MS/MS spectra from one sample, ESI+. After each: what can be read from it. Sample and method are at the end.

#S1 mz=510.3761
370.355 = 29
369.353 = 70 "C27H45+"
260.249 = 7
259.242 = 10 "C19H31+"
257.224 = 11 "C19H29+"
243.216 = 10
203.178 = 14 "C15H23+"
201.164 = 12 "C15H21+"
177.166 = 7
175.150 = 20
162.139 = 8
161.135 = 43
149.134 = 21 "C11H17+"
147.118 = 53 "C11H15+"
142.026 = 100
137.134 = 12
135.119 = 36
133.103 = 17
123.119 = 23
121.101 = 14 "C9H13+"
119.085 = 17 "C9H11+"
109.102 = 30 "C8H13+"
107.087 = 21 "C8H11+"
105.070 = 12 "C8H9+"
101.058 = 7
97.100 = 8 "C7H13+"
83.087 = 10
69.070 = 8 "C5H9+"
Interpretation: Tentatively CC(C)CCCC(C)C1CCC2C3CC=C4CC(OP(=O)(O)OCCN)CCC4(C)C3CCC12C (C29H52NO4P, [M+H]+). Class: Steroids and steroid derivatives. Observed at 7.7 min.
Ranked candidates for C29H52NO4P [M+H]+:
  CC(C)CCCC(C)C1CCC2C3CC=C4CC(OP(=O)(O)OCCN)CCC4(C)C3CCC12C: 0.55
  CC(C)CCCC(C)C1CCC2C3CC=C4CC(NCCOP(=O)(O)O)CCC4(C)C3CCC12C (in silico): 0.04
  not listed: 0.41

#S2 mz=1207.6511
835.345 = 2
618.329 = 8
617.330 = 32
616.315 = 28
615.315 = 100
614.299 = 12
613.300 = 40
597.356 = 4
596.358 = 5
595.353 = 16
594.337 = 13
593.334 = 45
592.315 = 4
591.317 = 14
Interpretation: Ion formula C66H88N8NaO12+; adduct and structure open. Some main peaks are unassigned, so the spectrum may be mixed. Observed at 4.1 min.

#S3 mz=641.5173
623.498 = 15 "C36H67N2O6+"
400.294 = 5
399.288 = 44 "C21H39N2O5+"
382.279 = 13
381.277 = 34 "C21H37N2O4+"
353.279 = 5 "C20H37N2O3+"
351.196 = 6
331.260 = 7
325.150 = 5
313.260 = 7
312.254 = 29
296.248 = 11
295.248 = 23
294.242 = 95 "C18H32NO2+"
284.264 = 10
267.253 = 12
266.249 = 56 "C17H32NO+"
238.223 = 19
237.222 = 100 "C16H29O+"
219.215 = 11
187.072 = 5
166.095 = 5
163.080 = 7
145.062 = 43 "C10H9O+"
106.050 = 48 "C3H8NO3+"
99.055 = 6 "C4H7N2O+"
97.101 = 6 "C7H13+"
83.084 = 6 "C6H11+"
Interpretation: Tentatively CCCCCCCCCCCCC(=O)OC(CCCCCCCCC)CCCCCCCC(=O)NCC(=O)NC(CO)C(=O)O or a related isomer (C36H68N2O7, [M+H]+). Class: Carboxylic acids and derivatives. This ion alone may not settle the call. Observed at 10.1 min.

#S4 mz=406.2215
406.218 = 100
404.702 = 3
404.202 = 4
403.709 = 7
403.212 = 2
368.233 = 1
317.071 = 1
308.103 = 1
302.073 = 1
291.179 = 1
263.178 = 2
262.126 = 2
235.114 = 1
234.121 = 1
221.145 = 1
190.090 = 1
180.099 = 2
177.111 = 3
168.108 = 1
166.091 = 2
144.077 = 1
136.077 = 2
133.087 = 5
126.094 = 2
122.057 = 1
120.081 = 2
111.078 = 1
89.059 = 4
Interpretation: Tentative composition C22H32NO6+. This spectrum alone may not be enough to confirm it. Observed at 3.7 min.

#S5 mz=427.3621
244.857 = 5
217.122 = 5 "C14H17O2+"
205.124 = 6
203.101 = 6
201.161 = 6 "C15H21+"
192.107 = 5
191.108 = 7 "C12H15O2+"
190.101 = 5
189.163 = 9 "C14H21+"
187.112 = 6 "C13H15O+"
185.097 = 6 "C13H13O+"
179.108 = 8 "C11H15O2+"
177.091 = 20 "C11H13O2+"
175.118 = 7
166.098 = 8
165.091 = 100 "C10H13O2+"
163.112 = 17 "C11H15O+"
160.122 = 5
159.116 = 8 "C12H15+"
157.101 = 7 "C12H13+"
153.090 = 5 "C9H13O2+"
149.133 = 8 "C11H17+"
149.096 = 32 "C10H13O+"
137.095 = 8 "C9H13O+"
109.099 = 9 "C8H13+"
107.086 = 8 "C8H11+"
95.087 = 12
69.073 = 6
Interpretation: Tentative composition C29H47O2+. This scan alone may not settle the call. Observed at 8.3 min.
Ranked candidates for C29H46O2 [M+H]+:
  CC(C)=CCCC(C)=CCCC(C)CCCC1(C)CCc2c(C)c(O)c(C)c(C)c2O1: 0.39
  not listed: 0.61

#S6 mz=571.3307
571.325 = 60 "precursor"
569.312 = 30
528.335 = 7
527.335 = 28 "C31H44N4NaO2+"
512.218 = 4
450.225 = 5
449.250 = 8
448.251 = 45
447.246 = 33
446.242 = 67
403.255 = 5
402.254 = 7
324.176 = 5
323.170 = 33
322.164 = 65
321.157 = 100
315.170 = 10
315.142 = 5
313.151 = 5
304.149 = 4
297.168 = 4
291.134 = 5
278.183 = 4
181.045 = 4 "C7H10NaO4+"
180.101 = 9 "C10H14NO2+"
148.076 = 7 "C9H10NO+"
126.092 = 4 "C7H12NO+"
116.070 = 4 "C5H10NO2+"
Interpretation: C32H44N4NaO4+; most likely C32H44N4O4 as [M+Na]+. No structure assigned. This ion alone may not settle the call. Observed at 4.6 min.

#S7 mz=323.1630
246.115 = 9
205.019 = 7
200.102 = 7
182.082 = 7 "C9H12NO3+"
164.070 = 18 "C9H10NO2+"
144.082 = 8 "C10H10N+"
138.089 = 10
137.060 = 7 "C8H9O2+"
136.077 = 30
132.081 = 10 "C9H10N+"
130.087 = 9 "C6H12NO2+"
129.105 = 7
125.079 = 13
124.076 = 100 "C7H10NO+"
123.068 = 8
122.062 = 10
121.065 = 7 "C8H9O+"
120.082 = 24 "C8H10N+"
116.069 = 7 "C5H10NO2+"
106.064 = 15 "C7H8N+"
97.085 = 9
96.081 = 37 "C6H10N+"
91.056 = 9
86.096 = 15 "C5H12N+"
84.080 = 12 "C5H10N+"
81.060 = 9
79.055 = 16 "C6H7+"
70.065 = 12 "C4H8N+"
Interpretation: Ion formula C16H23N2O5+; adduct and structure open. This scan alone may not settle the call. Observed at 2.9 min.

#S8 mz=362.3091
289.193 = 4
272.251 = 4
271.244 = 11 "C20H31+"
270.244 = 93 "C16H32NO2+"
268.096 = 4
215.040 = 4
212.142 = 4
120.081 = 5 "C8H10N+"
107.049 = 4 "C7H7O+"
92.057 = 5
91.054 = 100 "C7H7+"
Interpretation: Tentatively C[N+](C)(CCCCCCCCCCCCCC(=O)O)Cc1ccccc1 or a related isomer (C23H40NO2, [M]+). Observed at 5.2 min.
Ranked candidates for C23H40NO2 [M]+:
  C[N+](C)(CCCCCCCCCCCCCC(=O)O)Cc1ccccc1: 0.59
  Benzyl-(1-ethoxycarbonyl-undecyl)-dimethyl-ammonium, CCCCCCCCCCC(C(=O)OCC)[N+](C)(C)Cc1ccccc1: 0.03
  not listed: 0.38

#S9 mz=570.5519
570.547 = 5 "precursor"
553.538 = 35
552.535 = 100 "C35H70NO3+"
535.527 = 14
534.524 = 34 "C35H68NO2+"
516.512 = 4
327.303 = 5
326.308 = 11
317.323 = 4
308.297 = 10
302.307 = 11 "C18H40NO2+"
285.300 = 21
284.295 = 87 "C18H38NO+"
269.268 = 5
268.298 = 4 "C18H38N+"
268.265 = 11 "C17H34NO+"
267.286 = 6
266.286 = 43
254.288 = 6
251.240 = 5
249.260 = 5
164.926 = 8
142.939 = 4
109.103 = 7
97.102 = 5 "C7H13+"
95.086 = 8 "C7H11+"
69.070 = 6 "C5H9+"
67.055 = 5 "C5H7+"
Interpretation: A weak lead: Cer 35:0;O3, C35H71NO4, [M+H]+. Observed at 10.6 min.

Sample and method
Species: Homo sapiens
Mass spectrometer: maXis
Preparation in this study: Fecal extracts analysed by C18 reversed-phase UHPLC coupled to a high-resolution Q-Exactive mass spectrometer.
Material: feces
Clinical group: Crohn's disease
Data set: IBD Severity Part 2 Human Samples
Repository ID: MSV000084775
